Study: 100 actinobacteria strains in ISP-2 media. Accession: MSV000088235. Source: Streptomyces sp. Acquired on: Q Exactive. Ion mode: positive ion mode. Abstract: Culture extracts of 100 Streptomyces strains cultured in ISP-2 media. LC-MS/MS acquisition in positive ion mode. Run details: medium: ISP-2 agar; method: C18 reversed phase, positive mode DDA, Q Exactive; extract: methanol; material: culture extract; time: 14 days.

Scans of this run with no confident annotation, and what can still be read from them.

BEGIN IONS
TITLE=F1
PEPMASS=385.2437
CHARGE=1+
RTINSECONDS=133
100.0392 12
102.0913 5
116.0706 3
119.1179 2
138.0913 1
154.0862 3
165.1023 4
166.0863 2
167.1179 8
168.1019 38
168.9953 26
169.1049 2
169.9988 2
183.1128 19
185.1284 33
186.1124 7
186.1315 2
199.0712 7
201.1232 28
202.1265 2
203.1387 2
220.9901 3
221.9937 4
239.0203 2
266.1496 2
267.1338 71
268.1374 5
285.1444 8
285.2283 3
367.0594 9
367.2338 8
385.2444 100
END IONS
Ion C18H33N4O5+, likely [M+H]+ of C18H32N4O5; structure open. Estimated probability 0.81.
Annotated peaks: 100.0392: C4H6NO2+; 102.0913: C5H12NO+; 116.0706: C5H10NO2+; 165.1023: C9H13N2O+; 167.1179: C9H15N2O+; 168.1019: C9H14NO2+; 183.1128: C9H15N2O2+; 185.1284: C9H17N2O2+; 186.1124: C9H16NO3+ (loss of C9H17N3O2); 199.0712: C8H11N2O4+ (loss of C10H22N2O); 267.1338: C13H19N2O4+ (loss of C5H14N2O); 285.1444: C13H21N2O5+ (loss of C5H12N2); 285.2283: C14H29N4O2+ (loss of C4H4O3); 367.2338: C18H31N4O4+ (loss of H2O); 385.2444: precursor

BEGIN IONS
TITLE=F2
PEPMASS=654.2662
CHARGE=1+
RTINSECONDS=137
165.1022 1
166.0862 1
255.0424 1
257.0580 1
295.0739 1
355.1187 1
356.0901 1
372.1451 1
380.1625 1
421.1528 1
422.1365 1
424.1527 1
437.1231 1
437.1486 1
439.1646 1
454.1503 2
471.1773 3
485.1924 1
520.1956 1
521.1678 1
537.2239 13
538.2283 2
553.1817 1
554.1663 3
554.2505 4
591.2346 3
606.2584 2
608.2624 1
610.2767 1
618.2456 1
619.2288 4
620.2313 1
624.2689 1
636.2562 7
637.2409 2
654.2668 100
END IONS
Losses from the precursor: NH3 to 637.2409, H2O to 636.2562, H2O + NH3 to 619.2288. Candidate ion formulas, none certain: C33H40N3O11+, score 0.56; C34H44N3O6S2+, score 0.09. Assuming C33H40N3O11+: main product ions: 637.2409 C33H37N2O11+, 636.2562 C33H38N3O10+, 619.2288 C33H35N2O10+, 618.2456 C33H36N3O9+, 610.2767 C32H40N3O9+, 608.2624 C32H38N3O9+, 591.2346 C32H35N2O9+, 554.2505 C29H36N3O8+, 554.1663 C28H28NO11+, 553.1817 C28H29N2O10+, 537.2239 C29H33N2O8+, 520.1956 C29H30NO8+, 485.1924 C25H29N2O8+, 471.1773 C24H27N2O8+, 454.1503 C24H24NO8+, 437.1231 C24H21O8+, 372.1451 C20H22NO6+, 356.0901 C22H14NO4+, 355.1187 C20H19O6+, 166.0862 C9H12NO2+, 165.1022 C9H13N2O+.

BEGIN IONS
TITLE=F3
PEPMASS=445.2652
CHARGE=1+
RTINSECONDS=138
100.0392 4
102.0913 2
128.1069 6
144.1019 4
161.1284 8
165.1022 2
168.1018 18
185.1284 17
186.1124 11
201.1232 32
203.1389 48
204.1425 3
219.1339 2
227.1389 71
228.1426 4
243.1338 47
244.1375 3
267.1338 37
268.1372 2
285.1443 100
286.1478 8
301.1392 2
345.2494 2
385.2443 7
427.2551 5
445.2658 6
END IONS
Ion C20H37N4O7+, likely [M+H]+ of C20H36N4O7; structure open. A better scan would help confirm this. Estimated probability 0.91.
Annotated peaks: 128.1069: C7H14NO+; 161.1284: C7H17N2O2+; 168.1018: C9H14NO2+; 185.1284: C9H17N2O2+; 186.1124: C9H16NO3+; 203.1389: C9H19N2O3+; 227.1389: C11H19N2O3+; 243.1338: C11H19N2O4+; 267.1338: C13H19N2O4+ (loss of C7H18N2O3); 285.1443: C13H21N2O5+ (loss of C7H16N2O2); 385.2443: C18H33N4O5+ (loss of C2H4O2); 427.2551: C20H35N4O6+ (loss of H2O); 445.2658: precursor

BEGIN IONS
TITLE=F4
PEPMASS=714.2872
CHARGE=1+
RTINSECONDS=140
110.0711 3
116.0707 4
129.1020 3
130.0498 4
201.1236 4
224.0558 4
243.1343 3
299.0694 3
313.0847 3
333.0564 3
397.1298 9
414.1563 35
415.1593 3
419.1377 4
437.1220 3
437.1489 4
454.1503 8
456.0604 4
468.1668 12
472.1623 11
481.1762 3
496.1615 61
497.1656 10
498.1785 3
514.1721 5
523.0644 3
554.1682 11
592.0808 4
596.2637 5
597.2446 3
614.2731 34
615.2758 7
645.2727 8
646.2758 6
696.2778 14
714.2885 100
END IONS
Losses from the precursor: H2O to 696.2778. Fragments with one fitting formula: 130.0498 C5H8NO3+, 116.0707 C5H10NO2+. Candidate ion formulas, none certain: C35H44N3O13+, score 0.23.

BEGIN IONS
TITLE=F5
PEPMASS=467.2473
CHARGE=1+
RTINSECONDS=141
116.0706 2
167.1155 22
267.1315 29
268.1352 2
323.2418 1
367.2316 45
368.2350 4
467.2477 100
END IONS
Best ion formula, uncertain: C20H36N4NaO7+. Estimated probability 0.63.
Annotated peaks: 167.1155: C7H16N2NaO+; 267.1315: C11H20N2NaO4+; 367.2316: C16H32N4NaO4+ (loss of C4H4O3); 467.2477: precursor

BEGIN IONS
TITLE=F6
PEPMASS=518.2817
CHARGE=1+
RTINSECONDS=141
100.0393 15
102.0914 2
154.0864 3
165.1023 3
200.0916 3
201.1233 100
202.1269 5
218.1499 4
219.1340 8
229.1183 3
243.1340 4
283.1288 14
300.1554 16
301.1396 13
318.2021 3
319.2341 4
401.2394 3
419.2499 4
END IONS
Fragments with one fitting formula: 100.0393 C4H6NO2+.

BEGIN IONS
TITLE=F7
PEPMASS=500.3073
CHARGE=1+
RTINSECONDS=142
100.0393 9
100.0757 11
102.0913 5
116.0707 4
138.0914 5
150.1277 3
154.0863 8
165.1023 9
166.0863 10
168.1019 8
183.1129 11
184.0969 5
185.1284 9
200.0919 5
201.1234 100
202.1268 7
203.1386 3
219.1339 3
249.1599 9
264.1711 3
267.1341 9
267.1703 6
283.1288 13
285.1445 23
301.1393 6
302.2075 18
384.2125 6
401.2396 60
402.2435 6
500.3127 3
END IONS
Ion C23H42N5O7+, likely [M+H]+ of C23H41N5O7; structure open. Estimated probability 0.83.
Annotated peaks: 100.0393: C4H6NO2+; 100.0757: C5H10NO+; 102.0913: C5H12NO+; 138.0914: C8H12NO+; 154.0863: C8H12NO2+; 165.1023: C9H13N2O+; 166.0863: C9H12NO2+; 168.1019: C9H14NO2+; 183.1129: C9H15N2O2+; 184.0969: C9H14NO3+; 185.1284: C9H17N2O2+; 200.0919: C9H14NO4+; 249.1599: C14H21N2O2+; 267.1341: C13H19N2O4+; 267.1703: C14H23N2O3+; 283.1288: C13H19N2O5+; 285.1445: C13H21N2O5+; 301.1393: C13H21N2O6+ (loss of C10H21N3O); 302.2075: C14H28N3O4+ (loss of C9H14N2O3); 384.2125: C18H30N3O6+ (loss of C5H12N2O); 401.2396: C18H33N4O6+ (loss of C5H9NO); 500.3127: precursor

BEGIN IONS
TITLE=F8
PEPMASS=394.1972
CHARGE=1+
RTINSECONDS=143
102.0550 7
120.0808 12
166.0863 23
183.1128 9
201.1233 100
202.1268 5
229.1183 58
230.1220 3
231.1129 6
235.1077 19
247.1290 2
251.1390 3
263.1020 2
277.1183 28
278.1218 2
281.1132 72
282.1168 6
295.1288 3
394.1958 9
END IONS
Likely Glu-Val-Phe, CC(C)C(NC(=O)C(N)CCC(=O)O)C(=O)NC(Cc1ccccc1)C(=O)O or a close isomer (C19H27N3O6, [M+H]+). Estimated probability 0.83.
Annotated peaks: 102.0550: C4H8NO2+; 120.0808: C8H10N+; 166.0863: C9H12NO2+; 183.1128: C9H15N2O2+; 229.1183: C10H17N2O4+ (loss of C9H11NO2); 231.1129: C13H15N2O2+ (loss of C6H13NO4); 235.1077: C12H15N2O3+ (loss of C7H13NO3); 277.1183: C14H17N2O4+ (loss of C5H11NO2); 281.1132: C13H17N2O5+ (loss of C6H11NO); 394.1958: precursor

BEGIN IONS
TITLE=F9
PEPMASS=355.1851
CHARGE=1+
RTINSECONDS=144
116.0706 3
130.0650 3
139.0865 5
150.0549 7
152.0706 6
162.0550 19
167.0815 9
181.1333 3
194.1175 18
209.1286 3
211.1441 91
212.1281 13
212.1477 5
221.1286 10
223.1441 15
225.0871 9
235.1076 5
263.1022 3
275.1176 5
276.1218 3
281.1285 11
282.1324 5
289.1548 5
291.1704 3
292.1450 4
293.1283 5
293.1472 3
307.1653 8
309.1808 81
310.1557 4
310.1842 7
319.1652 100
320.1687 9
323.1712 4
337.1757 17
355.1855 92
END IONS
Ion C17H27N2O6+, likely [M+H]+ of C17H26N2O6; structure open. Estimated probability 0.84.
Annotated peaks: 139.0865: C7H11N2O+; 150.0549: C8H8NO2+; 152.0706: C8H10NO2+; 162.0550: C9H8NO2+ (loss of C8H19NO4); 167.0815: C8H11N2O2+ (loss of C9H16O4); 194.1175: C11H16NO2+ (loss of C6H11NO4); 211.1441: C11H19N2O2+ (loss of C6H8O4); 212.1281: C11H18NO3+ (loss of C6H9NO3); 221.1286: C12H17N2O2+ (loss of C5H10O4); 223.1441: C12H19N2O2+ (loss of C5H8O4); 225.0871: C10H13N2O4+ (loss of C7H14O2); 235.1076: C12H15N2O3+ (loss of C5H12O3); 289.1548: C16H21N2O3+ (loss of CH6O3); 307.1653: C16H23N2O4+ (loss of CH4O2); 309.1808: C16H25N2O4+ (loss of CH2O2); 319.1652: C17H23N2O4+ (loss of 2 H2O); 337.1757: C17H25N2O5+ (loss of H2O); 355.1855: precursor
Ranked candidates for C17H26N2O6 [M+H]+: CC(C)CC1C(=O)N2CCCC2C2(O)OC(C(=O)O)(C(C)C)C(=O)N12 27%; not listed 73%

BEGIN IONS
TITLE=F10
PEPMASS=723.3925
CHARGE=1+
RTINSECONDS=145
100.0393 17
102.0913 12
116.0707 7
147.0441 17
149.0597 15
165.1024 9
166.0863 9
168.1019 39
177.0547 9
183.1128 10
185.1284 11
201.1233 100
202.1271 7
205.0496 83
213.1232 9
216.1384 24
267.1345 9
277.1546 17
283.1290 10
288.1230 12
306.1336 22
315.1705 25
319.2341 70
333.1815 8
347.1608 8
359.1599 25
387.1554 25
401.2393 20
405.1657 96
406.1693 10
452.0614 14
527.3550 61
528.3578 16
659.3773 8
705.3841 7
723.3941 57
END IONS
Best ion formula, uncertain: C34H55N6O11+. Estimated probability 0.84.
Annotated peaks: 100.0393: C4H6NO2+; 102.0913: C5H12NO+; 116.0707: C5H10NO2+; 147.0441: C9H7O2+; 149.0597: C9H9O2+; 165.1024: C9H13N2O+; 166.0863: C9H12NO2+; 168.1019: C9H14NO2+; 177.0547: C10H9O3+; 183.1128: C9H15N2O2+; 185.1284: C9H17N2O2+; 205.0496: C11H9O4+; 213.1232: C10H17N2O3+; 216.1384: C14H18NO+; 277.1546: C15H21N2O3+; 315.1705: C18H23N2O3+; 319.2341: C14H31N4O4+; 405.1657: C20H25N2O7+; 659.3773: C33H51N6O8+ (loss of CH2O2 + H2O); 705.3841: C34H53N6O10+ (loss of H2O); 723.3941: precursor

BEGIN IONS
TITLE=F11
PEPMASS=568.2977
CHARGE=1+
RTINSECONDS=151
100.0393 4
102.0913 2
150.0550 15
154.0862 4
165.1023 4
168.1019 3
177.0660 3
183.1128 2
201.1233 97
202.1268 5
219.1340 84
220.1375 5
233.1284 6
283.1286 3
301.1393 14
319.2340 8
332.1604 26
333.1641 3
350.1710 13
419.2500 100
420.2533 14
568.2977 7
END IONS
Best ion formula, uncertain: C26H42N5O9+. Estimated probability 0.63.
Annotated peaks: 100.0393: C4H6NO2+; 150.0550: C8H8NO2+; 219.1340: C9H19N2O4+; 233.1284: C13H17N2O2+; 301.1393: C13H21N2O6+; 319.2340: C14H31N4O4+; 332.1604: C17H22N3O4+; 350.1710: C17H24N3O5+; 419.2500: C18H35N4O7+ (loss of C8H7NO2); 568.2977: precursor

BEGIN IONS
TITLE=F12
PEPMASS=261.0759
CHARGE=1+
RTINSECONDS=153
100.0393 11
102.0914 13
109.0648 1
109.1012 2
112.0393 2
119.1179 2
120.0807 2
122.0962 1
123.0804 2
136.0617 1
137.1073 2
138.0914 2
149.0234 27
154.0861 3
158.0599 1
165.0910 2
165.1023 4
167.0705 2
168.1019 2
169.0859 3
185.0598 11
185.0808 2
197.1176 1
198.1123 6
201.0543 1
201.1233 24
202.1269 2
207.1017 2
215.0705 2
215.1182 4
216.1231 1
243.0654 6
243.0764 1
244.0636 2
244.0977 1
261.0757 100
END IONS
The ion is C14H13O5+. A better scan would help confirm this.

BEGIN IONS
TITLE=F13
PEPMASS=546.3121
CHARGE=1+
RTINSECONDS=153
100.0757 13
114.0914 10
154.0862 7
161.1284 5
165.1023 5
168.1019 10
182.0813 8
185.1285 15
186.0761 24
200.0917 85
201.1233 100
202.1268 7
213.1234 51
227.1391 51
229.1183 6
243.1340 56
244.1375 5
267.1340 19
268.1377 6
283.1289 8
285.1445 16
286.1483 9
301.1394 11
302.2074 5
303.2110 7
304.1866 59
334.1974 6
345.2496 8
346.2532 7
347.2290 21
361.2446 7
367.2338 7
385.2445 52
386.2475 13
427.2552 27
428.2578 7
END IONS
Best ion formula, uncertain: C24H44N5O9+. A better scan would help confirm this. Estimated probability 0.77.
Annotated peaks: 100.0757: C5H10NO+; 114.0914: C6H12NO+; 154.0862: C8H12NO2+; 161.1284: C7H17N2O2+; 165.1023: C9H13N2O+; 168.1019: C9H14NO2+; 182.0813: C9H12NO3+; 185.1285: C9H17N2O2+; 186.0761: C8H12NO4+; 200.0917: C9H14NO4+; 213.1234: C10H17N2O3+; 227.1391: C11H19N2O3+; 229.1183: C10H17N2O4+; 243.1340: C11H19N2O4+; 267.1340: C13H19N2O4+; 283.1289: C13H19N2O5+; 285.1445: C13H21N2O5+; 301.1394: C13H21N2O6+; 302.2074: C14H28N3O4+; 304.1866: C13H26N3O5+; 334.1974: C14H28N3O6+; 345.2496: C16H33N4O4+; 347.2290: C15H31N4O5+ (loss of C9H13NO4); 361.2446: C16H33N4O5+ (loss of C8H11NO4); 427.2552: C20H35N4O6+ (loss of C4H9NO3)

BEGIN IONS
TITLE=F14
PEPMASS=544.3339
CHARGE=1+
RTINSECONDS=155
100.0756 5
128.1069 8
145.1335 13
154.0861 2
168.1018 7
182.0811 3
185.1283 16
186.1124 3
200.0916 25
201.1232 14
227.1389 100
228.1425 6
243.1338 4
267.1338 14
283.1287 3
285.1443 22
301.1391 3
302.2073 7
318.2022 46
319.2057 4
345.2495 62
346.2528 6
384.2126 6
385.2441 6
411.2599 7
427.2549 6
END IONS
Best ion formula, uncertain: C25H46N5O8+. A better scan would help confirm this. Estimated probability 0.70.
Annotated peaks: 100.0756: C5H10NO+; 128.1069: C7H14NO+; 145.1335: C7H17N2O+; 168.1018: C9H14NO2+; 185.1283: C9H17N2O2+; 200.0916: C9H14NO4+; 227.1389: C11H19N2O3+; 243.1338: C11H19N2O4+; 267.1338: C13H19N2O4+; 285.1443: C13H21N2O5+; 302.2073: C14H28N3O4+; 318.2022: C14H28N3O5+; 345.2495: C16H33N4O4+ (loss of C9H13NO4); 384.2126: C18H30N3O6+ (loss of C7H16N2O2); 385.2441: C18H33N4O5+ (loss of C7H13NO3); 411.2599: C20H35N4O5+ (loss of C5H11NO3); 427.2549: C20H35N4O6+ (loss of C5H11NO2)

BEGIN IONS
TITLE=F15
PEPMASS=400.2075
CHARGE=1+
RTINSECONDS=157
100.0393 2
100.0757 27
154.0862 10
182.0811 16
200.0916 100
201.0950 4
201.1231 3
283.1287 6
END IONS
Best ion formula, uncertain: C18H30N3O7+. Estimated probability 0.53.
Annotated peaks: 100.0757: C5H10NO+; 154.0862: C8H12NO2+; 182.0811: C9H12NO3+; 200.0916: C9H14NO4+; 283.1287: C13H19N2O5+ (loss of C5H11NO2)

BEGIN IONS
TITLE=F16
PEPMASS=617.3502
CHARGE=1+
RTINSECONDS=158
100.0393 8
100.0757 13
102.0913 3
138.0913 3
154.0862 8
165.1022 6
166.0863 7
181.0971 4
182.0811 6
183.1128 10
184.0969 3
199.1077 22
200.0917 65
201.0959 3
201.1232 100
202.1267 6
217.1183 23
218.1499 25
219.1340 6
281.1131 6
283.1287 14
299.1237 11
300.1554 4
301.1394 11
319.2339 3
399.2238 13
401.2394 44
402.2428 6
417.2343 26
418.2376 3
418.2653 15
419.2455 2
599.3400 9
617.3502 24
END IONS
Tentatively O=C1CCC(=O)N(O)CCCCCNC(=O)CCC(=O)N(O)CCCCCN(O)C(=O)CCC(=O)N(O)CCCCCN1 or a related isomer (C27H48N6O10, [M+H]+). Estimated probability 0.52.
Annotated peaks: 100.0393: C4H6NO2+; 100.0757: C5H10NO+; 154.0862: C8H12NO2+; 165.1022: C9H13N2O+; 166.0863: C9H12NO2+; 181.0971: C9H13N2O2+; 182.0811: C9H12NO3+; 183.1128: C9H15N2O2+; 199.1077: C9H15N2O3+; 200.0917: C9H14NO4+; 217.1183: C9H17N2O4+; 218.1499: C9H20N3O3+; 219.1340: C9H19N2O4+; 300.1554: C13H22N3O5+; 417.2343: C18H33N4O7+; 418.2653: C18H36N5O6+ (loss of C9H13NO4); 599.3400: C27H47N6O9+ (loss of H2O); 617.3502: precursor
